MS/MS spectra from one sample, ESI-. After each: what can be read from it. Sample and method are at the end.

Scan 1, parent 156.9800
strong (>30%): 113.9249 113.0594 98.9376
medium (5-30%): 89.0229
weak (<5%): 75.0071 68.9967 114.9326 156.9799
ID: Reads as inorganic or metal-containing ion. A better scan would help confirm this. The spectrum may be mixed. Eluted at 57 s. CE 21.5.

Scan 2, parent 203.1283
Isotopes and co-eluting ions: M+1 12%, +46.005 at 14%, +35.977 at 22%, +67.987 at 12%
strong (>30%): 171.1016 [C9H15O3- loss of CH4O]
medium (5-30%): 172.0394 203.1285 [C10H19O4- (precursor)]
weak (<5%): 70.9433 145.0495 172.1051 144.0288 185.0809
ID: Likely formula C10H20O4 ([M-H]-, ion C10H19O4-). Eluted at 58 s. CE 21.5.

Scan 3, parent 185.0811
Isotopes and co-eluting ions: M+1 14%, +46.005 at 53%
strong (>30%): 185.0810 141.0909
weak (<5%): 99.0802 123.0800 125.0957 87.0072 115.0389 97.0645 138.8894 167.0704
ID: Likely formula C9H14O4 ([M-H]-, ion C9H13O4-). Eluted at 58 s. CE 21.5.

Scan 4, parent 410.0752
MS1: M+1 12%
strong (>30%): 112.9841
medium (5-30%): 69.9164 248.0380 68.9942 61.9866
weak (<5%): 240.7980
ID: Best ion formula, uncertain: C13H17N5NaO7S-. This ion alone may not settle the call. Eluted at 59 s. CE 21.5.

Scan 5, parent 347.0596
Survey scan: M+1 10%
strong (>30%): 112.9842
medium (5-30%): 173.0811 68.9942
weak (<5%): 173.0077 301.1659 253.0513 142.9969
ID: Best ion formula, uncertain: C11H14F3O9-. This ion alone may not settle the call. Eluted at 59 s. CE 21.5.

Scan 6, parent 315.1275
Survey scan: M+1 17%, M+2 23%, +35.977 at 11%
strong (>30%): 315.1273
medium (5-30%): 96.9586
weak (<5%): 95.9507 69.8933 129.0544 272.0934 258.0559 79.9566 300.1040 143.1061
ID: Best ion formula, uncertain: C15H23O5S-. A better scan would help confirm this. Eluted at 59 s. CE 21.5.

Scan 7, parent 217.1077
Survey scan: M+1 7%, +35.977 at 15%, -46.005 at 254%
strong (>30%): 217.1075 [C10H17O5- (precursor)] 171.1016 [C9H15O3- loss of CH2O2]
medium (5-30%): 59.0123 199.0970 [C10H15O4- loss of H2O] 155.1068 [C9H15O2- loss of CH2O3] 113.0595 83.0487 85.0643 172.0237 157.0854
ID: The ion is C10H17O5-. A better scan would help confirm this. Eluted at 59 s. CE 21.5.

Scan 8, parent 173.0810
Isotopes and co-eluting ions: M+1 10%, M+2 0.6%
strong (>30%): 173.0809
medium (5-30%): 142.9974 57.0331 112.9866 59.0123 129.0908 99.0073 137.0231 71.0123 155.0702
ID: Reads as inorganic or metal-containing ion. A better scan would help confirm this. Eluted at 59 s. CE 21.5.

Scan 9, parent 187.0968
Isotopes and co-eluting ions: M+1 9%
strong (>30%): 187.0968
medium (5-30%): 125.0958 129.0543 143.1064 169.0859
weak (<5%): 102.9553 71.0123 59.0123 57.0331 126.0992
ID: Likely formula C9H16O4 ([M-H]-, ion C9H15O4-). Eluted at 60 s. CE 21.5.

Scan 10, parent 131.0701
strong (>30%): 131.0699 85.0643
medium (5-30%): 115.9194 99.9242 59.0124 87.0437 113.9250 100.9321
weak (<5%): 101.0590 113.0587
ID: Precursor loses CH2O2 to 85.0643. Formula: undetermined. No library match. The spectrum may be mixed. Eluted at 60 s. CE 21.5.

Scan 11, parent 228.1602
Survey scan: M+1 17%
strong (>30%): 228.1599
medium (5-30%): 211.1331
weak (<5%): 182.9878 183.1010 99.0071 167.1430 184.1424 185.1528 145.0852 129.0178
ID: Precursor loses NH3 to 211.1331, C2H7N to 183.1010. Ranked ion formulas (unconfirmed): C12H22NO3- (16% of fragment height). If right, neutral C12H23NO3, [M-H]-. If C12H22NO3-: peaks explained: 211.1331 C12H19O3-, 167.1430 C11H19O-. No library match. Eluted at 60 s. CE 21.5.

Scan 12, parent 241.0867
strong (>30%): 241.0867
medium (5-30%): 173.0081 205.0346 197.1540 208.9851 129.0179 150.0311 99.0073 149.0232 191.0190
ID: The ion is C15H13O3-. Possibly formed in the source. The spectrum may be mixed. Eluted at 60 s. CE 21.5.

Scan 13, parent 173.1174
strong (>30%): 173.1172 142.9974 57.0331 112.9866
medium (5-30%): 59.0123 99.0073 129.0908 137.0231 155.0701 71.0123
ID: Formula: undetermined. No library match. The spectrum may be mixed. Eluted at 60 s. CE 21.5.

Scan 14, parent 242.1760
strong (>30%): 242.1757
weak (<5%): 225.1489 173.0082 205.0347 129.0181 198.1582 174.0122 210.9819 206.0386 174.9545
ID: Best ion formula, uncertain: C13H24NO3-. A better scan would help confirm this. The spectrum may be mixed. Eluted at 60 s. CE 21.5.

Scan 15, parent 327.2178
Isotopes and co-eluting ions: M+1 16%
strong (>30%): 327.2175 [C18H31O5- (precursor)]
medium (5-30%): 171.1016 [C9H15O3-] 309.2070 [C18H29O4- loss of H2O] 310.1078
weak (<5%): 201.1127 [C10H17O4-] 137.0956 155.1067 [C9H15O2-] 209.1176 [C12H17O3-] 291.1961 [C18H27O3- loss of 2 H2O] 213.1133 [C11H17O4-]
ID: A weak lead: FA 18:2;O3, C18H32O5, [M-H]-. Eluted at 61 s. CE 21.5.

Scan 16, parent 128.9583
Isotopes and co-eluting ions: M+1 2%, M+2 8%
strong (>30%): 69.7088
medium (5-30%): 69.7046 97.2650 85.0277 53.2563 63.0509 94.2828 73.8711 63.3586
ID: Reads as inorganic or metal-containing ion. A better scan would help confirm this. Eluted at 61 s. CE 21.5.

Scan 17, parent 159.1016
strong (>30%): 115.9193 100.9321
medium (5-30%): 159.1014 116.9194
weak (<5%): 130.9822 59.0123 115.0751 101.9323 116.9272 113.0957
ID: Reads as inorganic or metal-containing ion. The spectrum may be mixed. Eluted at 61 s. CE 21.5.

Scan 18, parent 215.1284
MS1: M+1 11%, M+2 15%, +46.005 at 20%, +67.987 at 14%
strong (>30%): 215.1283 [C11H19O4- (precursor)]
medium (5-30%): 197.1172 [C11H17O3- loss of H2O] 153.0909 [C9H13O2- loss of C2H6O2] 153.1275 [C10H17O- loss of CH2O3] 171.1379 [C10H19O2- loss of CO2]
weak (<5%): 197.0811 171.1014 70.0756 101.0592 70.0713
ID: Likely formula C11H20O4 ([M-H]-, ion C11H19O4-). Eluted at 61 s. CE 21.5.

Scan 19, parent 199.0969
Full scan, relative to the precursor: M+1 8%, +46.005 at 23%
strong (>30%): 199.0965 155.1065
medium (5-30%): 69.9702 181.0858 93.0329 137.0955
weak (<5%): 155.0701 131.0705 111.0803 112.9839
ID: The ion is C10H15O4-. A better scan would help confirm this. Eluted at 62 s. CE 21.5.

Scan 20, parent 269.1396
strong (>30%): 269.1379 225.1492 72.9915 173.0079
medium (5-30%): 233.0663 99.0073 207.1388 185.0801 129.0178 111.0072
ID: The ion is C14H21O5-. The spectrum may be mixed. Eluted at 62 s. CE 21.5.

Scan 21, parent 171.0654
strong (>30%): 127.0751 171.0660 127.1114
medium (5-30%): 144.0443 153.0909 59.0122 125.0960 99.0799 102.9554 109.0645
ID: Likely formula C8H12O4 ([M-H]-, ion C8H11O4-). The spectrum may be mixed. Eluted at 62 s. CE 21.5.

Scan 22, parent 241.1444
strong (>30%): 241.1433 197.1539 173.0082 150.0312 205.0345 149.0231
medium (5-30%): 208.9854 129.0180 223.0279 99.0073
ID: Best ion formula, uncertain: C13H21O4-. The spectrum may be mixed. Eluted at 62 s. CE 21.5.

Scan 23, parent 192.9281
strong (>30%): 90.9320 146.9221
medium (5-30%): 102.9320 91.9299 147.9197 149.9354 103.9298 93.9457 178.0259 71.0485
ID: Reads as inorganic or metal-containing ion. The spectrum may be mixed. Eluted at 64 s. CE 21.5.

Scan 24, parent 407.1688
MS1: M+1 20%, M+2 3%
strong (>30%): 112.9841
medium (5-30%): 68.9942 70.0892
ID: The ion is C19H26F3O6-. This ion alone may not settle the call. Eluted at 65 s. CE 21.5.

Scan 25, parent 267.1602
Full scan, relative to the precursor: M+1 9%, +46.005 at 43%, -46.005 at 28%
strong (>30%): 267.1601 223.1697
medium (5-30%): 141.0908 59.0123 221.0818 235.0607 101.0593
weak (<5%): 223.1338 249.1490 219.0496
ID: The ion is C15H23O4-. Eluted at 65 s. CE 21.5.

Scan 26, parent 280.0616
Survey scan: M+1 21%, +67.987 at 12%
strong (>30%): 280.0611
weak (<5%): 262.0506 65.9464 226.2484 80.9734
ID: Best ion formula, uncertain: C16H10NO4-. Eluted at 65 s. CE 21.5.

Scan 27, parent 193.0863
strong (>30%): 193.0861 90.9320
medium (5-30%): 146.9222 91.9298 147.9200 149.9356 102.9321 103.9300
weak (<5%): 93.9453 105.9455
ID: Reads as inorganic or metal-containing ion. The spectrum may be mixed. Eluted at 65 s. CE 21.5.

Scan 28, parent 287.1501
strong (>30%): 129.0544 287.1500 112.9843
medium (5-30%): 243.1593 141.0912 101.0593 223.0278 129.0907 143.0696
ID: Best ion formula, uncertain: C14H23O6-. This ion alone may not settle the call. The spectrum may be mixed. Eluted at 66 s. CE 21.5.

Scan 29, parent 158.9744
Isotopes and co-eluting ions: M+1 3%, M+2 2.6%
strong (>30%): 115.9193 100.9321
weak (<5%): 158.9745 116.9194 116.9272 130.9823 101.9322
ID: Reads as inorganic or metal-containing ion. Eluted at 66 s. CE 21.5.

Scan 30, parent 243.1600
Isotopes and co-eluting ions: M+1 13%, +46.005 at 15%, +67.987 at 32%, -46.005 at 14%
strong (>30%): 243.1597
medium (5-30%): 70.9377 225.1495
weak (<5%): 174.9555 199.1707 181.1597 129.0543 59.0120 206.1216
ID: The ion is C13H23O4-. Eluted at 67 s. CE 21.5.

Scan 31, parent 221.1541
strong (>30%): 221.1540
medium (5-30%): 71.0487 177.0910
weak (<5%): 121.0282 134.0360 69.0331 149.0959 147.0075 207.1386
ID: Best ion formula, uncertain: C14H21O2-. A better scan would help confirm this. The spectrum may be mixed. Eluted at 67 s. CE 21.5.

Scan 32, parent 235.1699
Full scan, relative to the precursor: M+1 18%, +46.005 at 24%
strong (>30%): 220.1461 [C14H20O2-•] 235.1698 [C15H23O2- (precursor)] 151.0750
medium (5-30%): 70.1036 192.1147 [C12H16O2-•] 70.0993
weak (<5%): 218.0942 99.9244 178.0991
ID: Likely formula C15H24O2 ([M-H]-, ion C15H23O2-). Eluted at 67 s. CE 21.5.
Structure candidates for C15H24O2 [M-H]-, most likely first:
  2,6-di-tert-butyl-4-methoxyphenol, COc1cc(C(C)(C)C)c(O)c(C(C)(C)C)c1: 0.18
  none of these: 0.82

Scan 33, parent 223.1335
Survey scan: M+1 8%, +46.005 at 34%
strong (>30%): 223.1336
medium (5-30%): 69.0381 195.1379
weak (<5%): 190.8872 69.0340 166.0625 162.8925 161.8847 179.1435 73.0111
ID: The ion is C13H19O3-. A better scan would help confirm this. Eluted at 68 s. CE 21.5.

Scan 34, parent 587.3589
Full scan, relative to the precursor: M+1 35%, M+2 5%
strong (>30%): 293.1758 [C17H25O4-] 236.1049 [C13H16O4-•]
medium (5-30%): 221.1541 [C14H21O2-] 69.0734
weak (<5%): 71.0123 69.0691
ID: Best ion formula, uncertain: C34H51O8-. Eluted at 68 s. CE 21.5.

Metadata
Sample origin: Solanum lycopersicum
Mass spectrometer: Thermo Q Exactive Plus Orbitrap
Study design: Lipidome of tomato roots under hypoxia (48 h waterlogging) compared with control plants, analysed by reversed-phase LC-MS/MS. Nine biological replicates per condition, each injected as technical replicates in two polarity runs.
Treatment: control (no waterlogging)
Method: C30 reversed phase, negative mode
Extract: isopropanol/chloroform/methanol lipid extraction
Material: roots
Strain: Moneymaker
Study: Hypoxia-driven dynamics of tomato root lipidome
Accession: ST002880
